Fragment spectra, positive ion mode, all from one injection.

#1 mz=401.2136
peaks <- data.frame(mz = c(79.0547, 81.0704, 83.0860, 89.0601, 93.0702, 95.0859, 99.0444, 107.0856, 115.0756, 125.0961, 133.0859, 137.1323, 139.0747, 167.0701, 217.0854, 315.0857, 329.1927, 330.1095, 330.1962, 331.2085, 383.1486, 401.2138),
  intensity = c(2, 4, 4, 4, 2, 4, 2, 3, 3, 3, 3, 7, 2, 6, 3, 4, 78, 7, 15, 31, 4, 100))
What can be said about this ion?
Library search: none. Tentative formulas, best first: C24H33O3S+, score 0.63. If C24H33O3S+: fragments: 331.2085 C21H31OS+, 329.1927 C21H29OS+, 167.0701 C9H11O3+, 137.1323 C10H17+, 125.0961 C8H13O+, 95.0859 C7H11+, 83.0860 C6H11+, 81.0704 C6H9+. It comes off at 205 s.

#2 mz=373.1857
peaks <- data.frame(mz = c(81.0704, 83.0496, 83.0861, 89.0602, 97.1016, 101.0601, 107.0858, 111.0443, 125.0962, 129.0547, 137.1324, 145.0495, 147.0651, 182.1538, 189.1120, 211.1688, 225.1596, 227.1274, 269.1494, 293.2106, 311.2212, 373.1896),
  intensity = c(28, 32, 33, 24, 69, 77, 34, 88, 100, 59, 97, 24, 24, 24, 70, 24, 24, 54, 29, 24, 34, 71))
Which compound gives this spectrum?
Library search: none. No formula scored well. Mass differences fit C6H10O4 to 227.1274. Small ions: 137.1324 C10H17+, 111.0443 C6H7O2+, 107.0858 C8H11+, 101.0601 C5H9O2+, 97.1016 C7H13+, 89.0602 C4H9O2+, 83.0861 C6H11+, 83.0496 C5H7O+, 81.0704 C6H9+. It comes off at 206 s.

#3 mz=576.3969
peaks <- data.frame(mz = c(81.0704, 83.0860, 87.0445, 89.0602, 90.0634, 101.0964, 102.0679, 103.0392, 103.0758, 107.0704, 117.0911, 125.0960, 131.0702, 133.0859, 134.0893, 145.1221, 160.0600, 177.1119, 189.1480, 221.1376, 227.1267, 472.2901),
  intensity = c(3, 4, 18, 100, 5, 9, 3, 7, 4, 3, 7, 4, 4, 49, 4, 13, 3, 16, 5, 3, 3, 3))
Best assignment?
Best ion formula, uncertain: C26H58NO12+. Estimated probability 0.51. It comes off at 208 s.
Fragment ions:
  83.0860 C6H11+
  87.0445 C4H7O2+
  89.0602 C4H9O2+
  101.0964 C6H13O+
  103.0392 C4H7O3+
  117.0911 C6H13O2+
  131.0702 C6H11O3+
  145.1221 C8H17O2+
  189.1480 C10H21O3+

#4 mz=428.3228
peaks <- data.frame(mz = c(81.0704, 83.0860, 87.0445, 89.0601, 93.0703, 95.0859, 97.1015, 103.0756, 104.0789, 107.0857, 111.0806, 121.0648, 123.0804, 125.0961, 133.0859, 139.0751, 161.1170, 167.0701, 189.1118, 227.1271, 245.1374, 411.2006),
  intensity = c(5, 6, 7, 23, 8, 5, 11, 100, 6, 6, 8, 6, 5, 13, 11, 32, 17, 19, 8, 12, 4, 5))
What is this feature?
Best ion formula, uncertain: C20H46NO8+. Estimated probability 0.59. It comes off at 210 s.
Fragment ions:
  81.0704 C6H9+
  83.0860 C6H11+
  87.0445 C4H7O2+
  89.0601 C4H9O2+
  93.0703 C7H9+
  95.0859 C7H11+
  97.1015 C7H13+
  103.0756 C5H11O2+
  107.0857 C8H11+
  111.0806 C7H11O+
  121.0648 C8H9O+
  123.0804 C8H11O+
  125.0961 C8H13O+
  139.0751 C8H11O2+
  161.1170 C8H17O3+
  167.0701 C9H11O3+
  189.1118 C9H17O4+
  227.1271 C12H19O4+

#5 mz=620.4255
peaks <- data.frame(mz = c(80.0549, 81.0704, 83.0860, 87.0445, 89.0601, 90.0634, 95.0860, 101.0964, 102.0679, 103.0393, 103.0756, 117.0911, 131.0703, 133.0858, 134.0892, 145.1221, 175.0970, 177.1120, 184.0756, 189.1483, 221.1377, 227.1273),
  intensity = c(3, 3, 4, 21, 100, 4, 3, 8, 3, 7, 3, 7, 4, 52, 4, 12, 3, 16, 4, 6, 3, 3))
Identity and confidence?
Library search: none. Tentative formulas, best first: C32H63NO8P+, score 0.24. Small ions: 103.0393 C4H7O3+, 101.0964 C6H13O+, 89.0601 C4H9O2+, 87.0445 C4H7O2+. It comes off at 211 s.

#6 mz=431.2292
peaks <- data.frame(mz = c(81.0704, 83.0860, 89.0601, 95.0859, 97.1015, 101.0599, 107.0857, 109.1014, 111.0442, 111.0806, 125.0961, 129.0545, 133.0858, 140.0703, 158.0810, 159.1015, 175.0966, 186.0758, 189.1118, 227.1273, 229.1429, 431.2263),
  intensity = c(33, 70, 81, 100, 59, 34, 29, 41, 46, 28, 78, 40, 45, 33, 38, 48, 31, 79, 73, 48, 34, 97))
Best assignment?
Best ion formula, uncertain: C21H35O9+. A better scan would help confirm this. Estimated probability 0.82. It comes off at 212 s.
Fragment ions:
  81.0704 C6H9+
  83.0860 C6H11+
  89.0601 C4H9O2+
  95.0859 C7H11+
  97.1015 C7H13+
  101.0599 C5H9O2+
  107.0857 C8H11+
  109.1014 C8H13+
  111.0442 C6H7O2+
  111.0806 C7H11O+
  125.0961 C8H13O+
  129.0545 C6H9O3+
  159.1015 C8H15O3+
  175.0966 C8H15O4+
  189.1118 C9H17O4+
  227.1273 C12H19O4+
  229.1429 C12H21O4+
  431.2263 C21H35O9+ precursor

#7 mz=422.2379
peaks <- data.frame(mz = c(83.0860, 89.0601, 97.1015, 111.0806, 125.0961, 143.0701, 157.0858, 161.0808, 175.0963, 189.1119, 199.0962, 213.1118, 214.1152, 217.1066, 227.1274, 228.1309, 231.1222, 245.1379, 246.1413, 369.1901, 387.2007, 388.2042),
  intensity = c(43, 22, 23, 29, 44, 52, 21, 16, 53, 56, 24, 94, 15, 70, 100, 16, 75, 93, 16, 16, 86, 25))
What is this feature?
Best ion formula, uncertain: C19H36NO9+. It comes off at 212 s.
Fragment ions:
  83.0860 C6H11+
  89.0601 C4H9O2+
  97.1015 C7H13+
  111.0806 C7H11O+
  125.0961 C8H13O+
  143.0701 C7H11O3+
  157.0858 C8H13O3+
  161.0808 C7H13O4+
  175.0963 C8H15O4+
  189.1119 C9H17O4+
  199.0962 C10H15O4+
  213.1118 C11H17O4+
  217.1066 C10H17O5+
  227.1274 C12H19O4+
  231.1222 C11H19O5+
  245.1379 C12H21O5+
  369.1901 C19H29O7+
  387.2007 C19H31O8+

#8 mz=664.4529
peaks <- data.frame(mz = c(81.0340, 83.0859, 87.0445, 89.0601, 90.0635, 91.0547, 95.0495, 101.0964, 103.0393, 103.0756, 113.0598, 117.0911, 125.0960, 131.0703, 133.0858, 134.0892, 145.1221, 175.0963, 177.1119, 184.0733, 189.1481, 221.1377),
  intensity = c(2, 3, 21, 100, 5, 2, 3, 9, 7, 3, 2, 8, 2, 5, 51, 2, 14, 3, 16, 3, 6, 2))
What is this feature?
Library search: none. Tentative formulas, best first: C34H67NO9P+, score 0.55. The first would be C34H66NO9P as [M+H]+. If C34H67NO9P+: peaks explained: 189.1481 C10H21O3+, 145.1221 C8H17O2+, 131.0703 C6H11O3+, 117.0911 C6H13O2+, 103.0393 C4H7O3+, 101.0964 C6H13O+, 87.0445 C4H7O2+. It comes off at 212 s.

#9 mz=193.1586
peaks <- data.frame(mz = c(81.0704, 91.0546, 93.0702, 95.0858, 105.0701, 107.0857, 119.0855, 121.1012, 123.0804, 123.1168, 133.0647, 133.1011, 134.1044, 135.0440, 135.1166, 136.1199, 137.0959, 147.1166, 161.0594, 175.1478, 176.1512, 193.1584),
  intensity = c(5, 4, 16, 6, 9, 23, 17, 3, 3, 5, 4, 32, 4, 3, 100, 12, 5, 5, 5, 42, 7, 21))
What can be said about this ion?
Ion C13H21O+, likely [M+H]+ of C13H20O; structure open. Estimated probability 0.80. It comes off at 213 s.
Fragment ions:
  81.0704 C6H9+
  93.0702 C7H9+
  95.0858 C7H11+
  105.0701 C8H9+
  107.0857 C8H11+
  119.0855 C9H11+
  123.1168 C9H15+
  135.1166 C10H15+
  137.0959 C9H13O+
  147.1166 C11H15+
  175.1478 C13H19+
  193.1584 C13H21O+ precursor
Ranked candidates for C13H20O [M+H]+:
  Ionone, CC(=O)C=CC1C(C)=CCCC1(C)C, p=10%
  1-(3-methyl-6-prop-1-en-2-ylcyclohex-2-en-1-yl)propan-2-one, C=C(C)C1CCC(C)=CC1CC(C)=O, p=5%
  pseudoionone, CC(=O)C=CC=C(C)CCC=C(C)C, p=4%
  something else, p=81%

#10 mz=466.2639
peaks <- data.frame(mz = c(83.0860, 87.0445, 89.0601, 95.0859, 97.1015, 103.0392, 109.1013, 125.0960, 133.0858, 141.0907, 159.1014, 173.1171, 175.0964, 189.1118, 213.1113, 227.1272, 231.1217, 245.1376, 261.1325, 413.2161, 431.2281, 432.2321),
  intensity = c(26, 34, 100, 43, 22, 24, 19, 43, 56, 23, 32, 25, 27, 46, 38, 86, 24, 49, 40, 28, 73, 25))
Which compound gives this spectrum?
Best ion formula, uncertain: C21H40NO10+. It comes off at 213 s.
Fragment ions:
  83.0860 C6H11+
  87.0445 C4H7O2+
  89.0601 C4H9O2+
  95.0859 C7H11+
  97.1015 C7H13+
  103.0392 C4H7O3+
  109.1013 C8H13+
  125.0960 C8H13O+
  141.0907 C8H13O2+
  159.1014 C8H15O3+
  173.1171 C9H17O3+
  175.0964 C8H15O4+
  189.1118 C9H17O4+
  213.1113 C11H17O4+
  227.1272 C12H19O4+
  245.1376 C12H21O5+
  261.1325 C12H21O6+
  413.2161 C21H33O8+
  431.2281 C21H35O9+

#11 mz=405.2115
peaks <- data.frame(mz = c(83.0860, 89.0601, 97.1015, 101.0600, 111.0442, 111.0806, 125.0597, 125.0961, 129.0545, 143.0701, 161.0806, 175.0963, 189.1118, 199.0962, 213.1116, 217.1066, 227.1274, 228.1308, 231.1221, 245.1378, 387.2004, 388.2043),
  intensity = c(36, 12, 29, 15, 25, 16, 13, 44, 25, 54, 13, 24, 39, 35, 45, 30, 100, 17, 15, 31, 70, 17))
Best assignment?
Best ion formula, uncertain: C19H33O9+. It comes off at 215 s.
Fragment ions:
  83.0860 C6H11+
  89.0601 C4H9O2+
  97.1015 C7H13+
  101.0600 C5H9O2+
  111.0442 C6H7O2+
  111.0806 C7H11O+
  125.0597 C7H9O2+
  125.0961 C8H13O+
  129.0545 C6H9O3+
  143.0701 C7H11O3+
  161.0806 C7H13O4+
  175.0963 C8H15O4+
  189.1118 C9H17O4+
  199.0962 C10H15O4+
  213.1116 C11H17O4+
  217.1066 C10H17O5+
  227.1274 C12H19O4+
  231.1221 C11H19O5+
  245.1378 C12H21O5+
  387.2004 C19H31O8+

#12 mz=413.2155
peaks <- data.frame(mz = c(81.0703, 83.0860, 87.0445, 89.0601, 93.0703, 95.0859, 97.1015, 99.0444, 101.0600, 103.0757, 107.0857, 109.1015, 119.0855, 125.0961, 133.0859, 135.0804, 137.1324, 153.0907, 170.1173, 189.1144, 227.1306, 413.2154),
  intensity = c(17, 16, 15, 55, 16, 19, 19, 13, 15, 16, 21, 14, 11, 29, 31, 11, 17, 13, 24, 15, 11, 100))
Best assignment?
Best ion formula, uncertain: C21H33O8+. This ion alone may not settle the call. Estimated probability 0.60. It comes off at 216 s.
Fragment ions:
  81.0703 C6H9+
  83.0860 C6H11+
  87.0445 C4H7O2+
  89.0601 C4H9O2+
  93.0703 C7H9+
  95.0859 C7H11+
  97.1015 C7H13+
  99.0444 C5H7O2+
  101.0600 C5H9O2+
  103.0757 C5H11O2+
  107.0857 C8H11+
  109.1015 C8H13+
  119.0855 C9H11+
  125.0961 C8H13O+
  135.0804 C9H11O+
  137.1324 C10H17+
  153.0907 C9H13O2+
  413.2154 C21H33O8+ precursor

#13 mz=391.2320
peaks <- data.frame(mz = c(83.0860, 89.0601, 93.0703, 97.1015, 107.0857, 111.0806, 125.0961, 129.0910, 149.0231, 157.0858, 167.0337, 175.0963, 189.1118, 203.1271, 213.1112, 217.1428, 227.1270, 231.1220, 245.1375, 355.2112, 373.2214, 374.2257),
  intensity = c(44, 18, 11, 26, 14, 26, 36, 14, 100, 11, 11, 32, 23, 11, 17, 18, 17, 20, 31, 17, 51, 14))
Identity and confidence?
Best ion formula, uncertain: C19H35O8+. It comes off at 216 s.
Fragment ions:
  83.0860 C6H11+
  89.0601 C4H9O2+
  93.0703 C7H9+
  97.1015 C7H13+
  107.0857 C8H11+
  111.0806 C7H11O+
  125.0961 C8H13O+
  129.0910 C7H13O2+
  149.0231 C8H5O3+
  157.0858 C8H13O3+
  167.0337 C8H7O4+
  175.0963 C8H15O4+
  189.1118 C9H17O4+
  203.1271 C10H19O4+
  213.1112 C11H17O4+
  217.1428 C11H21O4+
  227.1270 C12H19O4+
  231.1220 C11H19O5+
  245.1375 C12H21O5+
  355.2112 C19H31O6+
  373.2214 C19H33O7+

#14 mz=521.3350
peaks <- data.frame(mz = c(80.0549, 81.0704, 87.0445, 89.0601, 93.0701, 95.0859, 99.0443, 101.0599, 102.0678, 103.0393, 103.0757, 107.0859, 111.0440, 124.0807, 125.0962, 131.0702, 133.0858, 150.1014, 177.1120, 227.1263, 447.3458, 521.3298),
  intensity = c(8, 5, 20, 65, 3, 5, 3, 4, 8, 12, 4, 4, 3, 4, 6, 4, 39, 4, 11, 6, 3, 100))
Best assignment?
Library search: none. No formula scored well. Small ions: 107.0859 C8H11+, 103.0757 C5H11O2+, 103.0393 C4H7O3+, 101.0599 C5H9O2+, 99.0443 C5H7O2+, 95.0859 C7H11+, 93.0701 C7H9+, 89.0601 C4H9O2+, 87.0445 C4H7O2+, 81.0704 C6H9+. It comes off at 216 s.

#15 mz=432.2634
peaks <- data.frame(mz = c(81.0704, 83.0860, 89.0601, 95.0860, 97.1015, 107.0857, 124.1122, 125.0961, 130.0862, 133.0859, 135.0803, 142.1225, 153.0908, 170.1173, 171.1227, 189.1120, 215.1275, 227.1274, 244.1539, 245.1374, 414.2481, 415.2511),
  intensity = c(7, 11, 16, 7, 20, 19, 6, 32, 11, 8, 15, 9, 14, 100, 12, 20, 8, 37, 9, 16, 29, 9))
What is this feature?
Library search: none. No formula scored well. Small ions: 124.1122 C8H14N+, 107.0857 C8H11+, 97.1015 C7H13+, 95.0860 C7H11+, 89.0601 C4H9O2+, 83.0860 C6H11+, 81.0704 C6H9+. It comes off at 218 s.

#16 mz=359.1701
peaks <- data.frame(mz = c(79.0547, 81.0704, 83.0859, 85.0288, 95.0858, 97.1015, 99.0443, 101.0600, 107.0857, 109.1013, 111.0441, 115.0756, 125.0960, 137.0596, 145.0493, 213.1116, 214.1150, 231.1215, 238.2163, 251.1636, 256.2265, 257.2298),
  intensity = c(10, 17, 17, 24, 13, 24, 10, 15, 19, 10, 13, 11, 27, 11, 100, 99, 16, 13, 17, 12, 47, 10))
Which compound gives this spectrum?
Best ion formula, uncertain: C17H27O8+. Estimated probability 0.56. It comes off at 218 s.
Fragment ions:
  79.0547 C6H7+
  81.0704 C6H9+
  83.0859 C6H11+
  85.0288 C4H5O2+
  95.0858 C7H11+
  97.1015 C7H13+
  99.0443 C5H7O2+
  101.0600 C5H9O2+
  107.0857 C8H11+
  109.1013 C8H13+
  111.0441 C6H7O2+
  115.0756 C6H11O2+
  125.0960 C8H13O+
  137.0596 C8H9O2+
  145.0493 C6H9O4+
  213.1116 C11H17O4+
  251.1636 C15H23O3+

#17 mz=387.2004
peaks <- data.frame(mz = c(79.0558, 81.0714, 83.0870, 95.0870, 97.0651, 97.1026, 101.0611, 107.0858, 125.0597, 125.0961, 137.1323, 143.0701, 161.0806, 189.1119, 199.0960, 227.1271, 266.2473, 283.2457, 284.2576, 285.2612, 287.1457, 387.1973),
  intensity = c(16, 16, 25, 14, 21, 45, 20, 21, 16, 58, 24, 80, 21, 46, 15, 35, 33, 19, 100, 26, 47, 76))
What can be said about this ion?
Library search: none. No formula scored well. Small ions: 137.1323 C10H17+, 107.0858 C8H11+, 97.0651 C6H9O+. It comes off at 218 s.

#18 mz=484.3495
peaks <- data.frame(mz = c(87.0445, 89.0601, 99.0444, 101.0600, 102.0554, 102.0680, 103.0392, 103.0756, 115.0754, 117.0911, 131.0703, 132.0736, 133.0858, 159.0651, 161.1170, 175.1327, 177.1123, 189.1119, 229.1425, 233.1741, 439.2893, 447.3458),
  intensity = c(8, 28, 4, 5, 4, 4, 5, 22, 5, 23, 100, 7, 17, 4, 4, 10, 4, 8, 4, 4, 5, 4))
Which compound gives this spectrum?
Best ion formula, uncertain: C23H50NO9+. A better scan would help confirm this. Estimated probability 0.68. It comes off at 219 s.
Fragment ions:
  87.0445 C4H7O2+
  89.0601 C4H9O2+
  101.0600 C5H9O2+
  103.0392 C4H7O3+
  103.0756 C5H11O2+
  115.0754 C6H11O2+
  117.0911 C6H13O2+
  131.0703 C6H11O3+
  161.1170 C8H17O3+
  175.1327 C9H19O3+
  189.1119 C9H17O4+
  229.1425 C12H21O4+
  439.2893 C21H43O9+

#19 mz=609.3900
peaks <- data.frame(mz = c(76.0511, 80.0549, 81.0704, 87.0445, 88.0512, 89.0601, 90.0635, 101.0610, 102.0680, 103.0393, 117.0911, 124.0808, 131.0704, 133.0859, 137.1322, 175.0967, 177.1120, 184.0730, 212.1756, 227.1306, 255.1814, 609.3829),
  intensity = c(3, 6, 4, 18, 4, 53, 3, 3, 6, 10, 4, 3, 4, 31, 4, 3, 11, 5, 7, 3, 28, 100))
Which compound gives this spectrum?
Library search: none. No formula scored well. Small ions: 137.1322 C10H17+, 103.0393 C4H7O3+, 89.0601 C4H9O2+, 87.0445 C4H7O2+, 81.0704 C6H9+. It comes off at 219 s.

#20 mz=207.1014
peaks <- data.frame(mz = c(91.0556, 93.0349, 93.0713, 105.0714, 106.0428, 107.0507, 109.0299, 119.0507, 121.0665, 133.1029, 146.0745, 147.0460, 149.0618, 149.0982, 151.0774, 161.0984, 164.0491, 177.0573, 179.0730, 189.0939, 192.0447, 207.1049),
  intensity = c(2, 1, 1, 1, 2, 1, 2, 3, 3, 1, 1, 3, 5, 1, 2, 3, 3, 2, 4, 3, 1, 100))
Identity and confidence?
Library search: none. No formula scored well. It comes off at 219 s.

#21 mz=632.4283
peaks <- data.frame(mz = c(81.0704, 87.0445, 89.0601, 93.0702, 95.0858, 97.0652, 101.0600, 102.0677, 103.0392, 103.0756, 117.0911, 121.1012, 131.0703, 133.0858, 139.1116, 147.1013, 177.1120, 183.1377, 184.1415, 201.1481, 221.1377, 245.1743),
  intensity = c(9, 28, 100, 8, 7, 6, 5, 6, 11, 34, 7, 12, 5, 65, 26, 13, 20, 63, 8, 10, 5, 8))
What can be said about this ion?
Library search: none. Tentative formulas, best first: C33H63NO8P+, score 0.49. Small ions: 121.1012 C9H13+, 103.0756 C5H11O2+, 103.0392 C4H7O3+, 101.0600 C5H9O2+, 97.0652 C6H9O+, 95.0858 C7H11+, 93.0702 C7H9+, 89.0601 C4H9O2+, 87.0445 C4H7O2+, 81.0704 C6H9+. It comes off at 220 s.

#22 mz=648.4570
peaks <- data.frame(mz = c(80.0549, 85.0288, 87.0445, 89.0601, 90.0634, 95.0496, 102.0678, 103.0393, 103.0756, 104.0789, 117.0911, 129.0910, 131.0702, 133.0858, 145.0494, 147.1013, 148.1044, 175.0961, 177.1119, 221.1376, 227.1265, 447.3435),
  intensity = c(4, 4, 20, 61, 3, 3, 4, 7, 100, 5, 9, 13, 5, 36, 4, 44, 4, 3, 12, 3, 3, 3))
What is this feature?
Ion C30H66NO13+, likely [M+NH4]+ of C30H62O13; structure open. Likely class: Organooxygen compounds. Estimated probability 0.83. It comes off at 220 s.
Fragment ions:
  85.0288 C4H5O2+
  87.0445 C4H7O2+
  89.0601 C4H9O2+
  103.0393 C4H7O3+
  103.0756 C5H11O2+
  117.0911 C6H13O2+
  129.0910 C7H13O2+
  131.0702 C6H11O3+
  147.1013 C7H15O3+

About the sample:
Listed for the study as a whole: Homo sapiens, environmental samples
MS platform: Orbitrap (Q-Exactive)
Preparation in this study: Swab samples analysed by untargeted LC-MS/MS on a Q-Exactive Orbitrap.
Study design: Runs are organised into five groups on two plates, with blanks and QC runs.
Material: swab
MassIVE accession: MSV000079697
